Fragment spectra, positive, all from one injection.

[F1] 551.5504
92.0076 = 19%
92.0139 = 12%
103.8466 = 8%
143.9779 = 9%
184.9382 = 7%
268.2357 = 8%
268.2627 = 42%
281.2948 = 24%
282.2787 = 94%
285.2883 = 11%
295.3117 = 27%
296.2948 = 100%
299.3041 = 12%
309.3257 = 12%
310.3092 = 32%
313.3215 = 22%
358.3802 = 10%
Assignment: [M+H]+ of C35H70N2O2; a weak lead is N-[2-(hexadecanoylamino)ethyl]heptadecanamide, CCCCCCCCCCCCCCCCC(=O)NCCNC(=O)CCCCCCCCCCCCCCC or something close to it. Elutes at 1257 s. Energy setting: 30.
Assigned peaks: 268.2627 C17H34NO+ | 281.2948 C18H37N2+ | 282.2787 C18H36NO+ | 296.2948 C19H38NO+ | 299.3041 C18H39N2O+ | 309.3257 C20H41N2+ | 310.3092 C20H40NO+ | 313.3215 C19H41N2O+
Structure candidates for C35H70N2O2 [M+H]+, most likely first: N-[2-(hexadecanoylamino)ethyl]heptadecanamide, CCCCCCCCCCCCCCCCC(=O)NCCNC(=O)CCCCCCCCCCCCCCC, p=0.56 | N-[3-(hexadecanoylamino)propyl]hexadecanamide, CCCCCCCCCCCCCCCC(=O)NCCCNC(=O)CCCCCCCCCCCCCCC, p=0.08 | other, p=0.36

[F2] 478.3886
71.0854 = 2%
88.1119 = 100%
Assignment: Ion formula probably C29H52NO4+. Elutes at 1260 s. Energy setting: 30.
Assigned peaks: 88.1119 C5H14N+

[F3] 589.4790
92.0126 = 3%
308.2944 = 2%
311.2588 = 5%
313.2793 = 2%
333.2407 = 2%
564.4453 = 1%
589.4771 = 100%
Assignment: Ion formula probably C35H66NaO5+. Elutes at 1254 s. Energy setting: 30.

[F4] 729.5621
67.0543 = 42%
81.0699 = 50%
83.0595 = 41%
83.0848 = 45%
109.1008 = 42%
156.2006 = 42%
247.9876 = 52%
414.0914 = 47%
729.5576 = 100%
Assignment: Ion formula probably C41H79NO7P+. What was isolated is the M+1 isotope of that ion. Elutes at 1257 s. Energy setting: 30.

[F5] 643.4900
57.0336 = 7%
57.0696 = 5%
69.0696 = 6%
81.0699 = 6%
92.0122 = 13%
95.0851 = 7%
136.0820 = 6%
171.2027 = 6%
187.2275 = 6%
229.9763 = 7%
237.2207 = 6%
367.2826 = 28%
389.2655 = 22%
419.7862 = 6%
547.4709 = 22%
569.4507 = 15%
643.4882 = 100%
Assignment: Ion formula probably C38H68NaO6+. Elutes at 1259 s. Energy setting: 30.
Assigned peaks: 57.0336 C3H5O+ | 57.0696 C4H9+ | 69.0696 C5H9+ | 81.0699 C6H9+ | 95.0851 C7H11+ | 237.2207 C16H29O+ | 367.2826 C22H39O4+ | 389.2655 C22H38NaO4+ | 547.4709 C35H63O4+ loss of C3H5NaO2 | 569.4507 C35H62NaO4+ loss of C3H6O2 | 643.4882 C38H68NaO6+ precursor

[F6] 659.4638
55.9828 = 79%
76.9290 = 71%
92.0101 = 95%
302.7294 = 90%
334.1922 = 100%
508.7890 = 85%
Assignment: Ion formula C38H68KO6+; adduct and structure open. This ion alone may not settle the call. Some main peaks are unassigned, so the spectrum may be mixed. Elutes at 1256 s. Energy setting: 30.

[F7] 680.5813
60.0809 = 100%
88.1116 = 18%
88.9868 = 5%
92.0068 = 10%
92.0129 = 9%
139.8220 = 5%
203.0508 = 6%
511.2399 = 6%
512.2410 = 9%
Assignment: Fragments with one fitting formula: 88.1116 C5H14N+, 60.0809 C3H10N+. Formula candidates: C41H78NO6+, score 0.81. Elutes at 1254 s. Energy setting: 30.

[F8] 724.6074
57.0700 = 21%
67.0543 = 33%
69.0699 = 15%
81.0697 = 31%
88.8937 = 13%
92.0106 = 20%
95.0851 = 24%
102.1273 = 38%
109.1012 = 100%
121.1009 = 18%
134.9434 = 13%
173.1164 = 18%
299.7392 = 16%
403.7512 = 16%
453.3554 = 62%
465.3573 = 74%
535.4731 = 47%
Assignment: Ion formula probably C43H82NO7+. Elutes at 1257 s. Energy setting: 30.
Assigned peaks: 57.0700 C4H9+ | 67.0543 C5H7+ | 69.0699 C5H9+ | 81.0697 C6H9+ | 95.0851 C7H11+ | 109.1012 C8H13+ | 121.1009 C9H13+ | 173.1164 C9H17O3+ | 453.3554 C27H49O5+ | 465.3573 C28H49O5+

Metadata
Sample origin: Mus musculus
Mass spectrometer: Thermo Q Exactive Orbitrap
Time: 96 h
Treatment: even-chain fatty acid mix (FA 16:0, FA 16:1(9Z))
Genotype: wild type
Material: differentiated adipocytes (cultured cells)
Strain: 3T3-L1
Dose: 100 uM
Project: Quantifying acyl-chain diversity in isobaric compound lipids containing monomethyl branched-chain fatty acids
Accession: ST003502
